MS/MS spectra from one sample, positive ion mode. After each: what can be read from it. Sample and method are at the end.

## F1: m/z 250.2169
strong (>30%): 91.054 [C7H7+ (C9H21NO lost)] 250.217 [C16H28NO+ precursor]
medium (5-30%): 158.154 [C9H20NO+ (C7H8 lost)]
weak (<5%): 127.012 148.087 158.118
Call: Ion C16H28NO+, likely [M]+ of C16H28NO; structure open. Class: Benzene and substituted derivatives. (p = 0.86). RT 2.3 min.
Chance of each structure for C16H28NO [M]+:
C[N+](C)(CCCCCCCO)Cc1ccccc1 (in silico) 21%
not listed 79%

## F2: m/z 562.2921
strong (>30%): 229.155 [C11H21N2O3+]
medium (5-30%): 104.053 [C4H10NS+] 130.086 [C6H12NO2+] 185.092 [C8H13N2O3+] 360.196 [C16H30N3O4S+]
weak (<5%): 84.019 141.066 175.108 183.149 203.104 316.134 330.116 515.992 536.259
Call: Ion C24H44N5O8S+, likely [M+H]+ of C24H43N5O8S; structure open. (p = 0.90). RT 2.3 min.

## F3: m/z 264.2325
strong (>30%): 91.054 [C7H7+ (C10H23NO lost)] 264.232 [C17H30NO+ precursor]
medium (5-30%): 172.170 [C10H22NO+ (C7H8 lost)]
weak (<5%): 160.898 172.134 236.183
Call: Ion C17H30NO+, likely [M+H]+ of C17H29NO; structure open. (p = 0.79). RT 2.6 min.
Chance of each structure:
benzyl-dimethyl-[2-(4-methylpentoxy)ethyl]azanium, CC(C)CCCOCC[N+](C)(C)Cc1ccccc1 as [M]+ 6%
10-(benzylamino)decan-1-ol, OCCCCCCCCCCNCc1ccccc1 as [M+H]+ 4%
not listed 90%

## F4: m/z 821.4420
strong (>30%): 169.133 [C9H17N2O+] 215.140 [C10H19N2O3+] 437.204
medium (5-30%): 127.087 [C6H11N2O+] 155.081 [C7H11N2O2+] 197.129 [C10H17N2O2+] 272.161 338.134 409.209 607.304 [C23H43N8O11+]
weak (<5%): 86.096 191.816 231.272 385.246 438.284 550.286 581.362
Call: Ion C38H61N8O12+, likely [M+H]+ of C38H60N8O12; structure open. (p = 0.89). RT 2.8 min.
Chance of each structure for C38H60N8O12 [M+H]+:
CC(C)CC(NC(=O)C(NC(=O)C1CCCN1C(=O)C(CCC(=O)O)NC(=O)C1CCC(=O)N1)C(C)C)C(=O)NCC(=O)N1CCCC1C(=O)NC(C(=O)O)C(C)C (in silico) 20%
not listed 80%

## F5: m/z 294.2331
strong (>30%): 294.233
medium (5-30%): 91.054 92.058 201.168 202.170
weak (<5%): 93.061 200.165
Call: Best ion formula, uncertain: C18H30NO2+. What was isolated is the M+2 isotope of that ion. RT 3.0 min.

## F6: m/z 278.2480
strong (>30%): 91.054 [C7H7+ (C11H25NO lost)] 278.248 [C18H32NO+ precursor]
medium (5-30%): 186.185 [C11H24NO+ (C7H8 lost)]
weak (<5%): 75.926
Call: Ion C18H32NO+, likely [M+H]+ of C18H31NO; structure open. (p = 0.78). RT 3.0 min.
Chance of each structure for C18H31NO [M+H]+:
10-[benzyl(methyl)amino]decan-1-ol, CN(CCCCCCCCCCO)Cc1ccccc1 35%
not listed 65%

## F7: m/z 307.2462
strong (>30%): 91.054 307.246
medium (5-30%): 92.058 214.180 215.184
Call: Ion formula C19H32NO2+; adduct and structure open. What was isolated is the M+1 isotope of that ion. (p = 0.98). RT 3.3 min.

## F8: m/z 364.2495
strong (>30%): 91.054 [C7H7+] 292.227 [C18H30NO2+ (C3H4O2 lost)] 364.249 [C21H34NO4+ precursor]
medium (5-30%): 200.164 [C11H22NO2+ (C10H12O2 lost)] 272.186 [C14H26NO4+ (C7H8 lost)] 272.260
weak (<5%): 81.070 94.023 95.085 111.127 136.113 238.253 240.790 254.248 256.263 278.213
Call: Best ion formula, uncertain: C21H34NO4+. (p = 0.84). RT 3.4 min.

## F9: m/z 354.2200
strong (>30%): 91.054 [C7H7+] 354.220 [C20H33ClNO2+ precursor]
medium (5-30%): 262.157 [C13H25ClNO2+ (C7H8 lost)] 318.279
weak (<5%): 106.138 136.112 201.138 226.217 [C14H28NO+ (C6H5ClO lost)] 262.187 262.192 285.702 290.246
Call: Best ion formula, uncertain: C20H33ClNO2+. This scan alone may not settle the call. (p = 0.70). RT 3.8 min.

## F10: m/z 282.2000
strong (>30%): 91.054 [C7H7+ (C10H22ClN lost)] 282.198 [C17H29ClN+ precursor]
medium (5-30%): 190.136 [C10H21ClN+ (C7H8 lost)]
weak (<5%): 154.159 246.222
Call: Best ion formula, uncertain: C17H29ClN+. (p = 0.52). RT 4.0 min.

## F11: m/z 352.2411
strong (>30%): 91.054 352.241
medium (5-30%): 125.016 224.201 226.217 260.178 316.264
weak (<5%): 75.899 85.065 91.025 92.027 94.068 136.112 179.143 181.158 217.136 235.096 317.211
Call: Neutral losses: HCl to 316.264. Fragments with one fitting formula: 91.054 C7H7+, 85.065 C5H9O+. Possible markers: 91.054 (benzyl or tropylium). Formula: undetermined. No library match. RT 4.2 min.

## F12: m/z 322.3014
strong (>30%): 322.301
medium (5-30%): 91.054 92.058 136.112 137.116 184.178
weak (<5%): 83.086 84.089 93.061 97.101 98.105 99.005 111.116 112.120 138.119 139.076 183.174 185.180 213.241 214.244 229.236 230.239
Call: Fragments with one fitting formula: 97.101 C7H13+, 91.054 C7H7+, 83.086 C6H11+. Possible markers: 91.054 (benzyl or tropylium). Formula: undetermined. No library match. RT 4.5 min.

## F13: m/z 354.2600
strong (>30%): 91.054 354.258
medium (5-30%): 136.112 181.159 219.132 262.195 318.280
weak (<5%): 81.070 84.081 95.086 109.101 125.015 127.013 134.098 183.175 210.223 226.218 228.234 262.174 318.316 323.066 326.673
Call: Fragments with one fitting formula: 136.112 C9H14N+, 91.054 C7H7+. Possible markers: 91.054 (benzyl or tropylium). Formula: undetermined. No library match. RT 4.5 min.

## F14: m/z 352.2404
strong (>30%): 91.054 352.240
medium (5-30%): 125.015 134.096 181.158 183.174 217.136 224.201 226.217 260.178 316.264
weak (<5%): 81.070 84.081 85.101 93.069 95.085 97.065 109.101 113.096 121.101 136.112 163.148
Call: Neutral losses: HCl to 316.264. Fragments with one fitting formula: 134.096 C9H12N+, 91.054 C7H7+. Possible markers: 91.054 (benzyl or tropylium). Tentative formulas, best first: C20H35NO2P+ (94% of fragment height). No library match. RT 4.6 min.

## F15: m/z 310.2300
strong (>30%): 91.054 [C7H7+] 310.229 [C19H33ClN+ precursor]
medium (5-30%): 218.167 [C12H25ClN+ (C7H8 lost)]
weak (<5%): 182.191 274.253
Call: Ion C19H33ClN+, likely [M+H]+ of C19H32ClN; structure open. (p = 0.86). RT 4.7 min.
Chance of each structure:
N-benzyl-12-chlorododecan-1-amine, ClCCCCCCCCCCCCNCc1ccccc1 as [M+H]+ 8%
benzyl-(chloromethyl)-decyl-methylazanium, CCCCCCCCCC[N+](C)(CCl)Cc1ccccc1 as [M]+ 4%
not listed 88%

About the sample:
Organism: Cucumis melo
Mass spectrometer: Q Exactive
Sample: time: 5 days; material: root, start section
Project: bacterized roots
Repository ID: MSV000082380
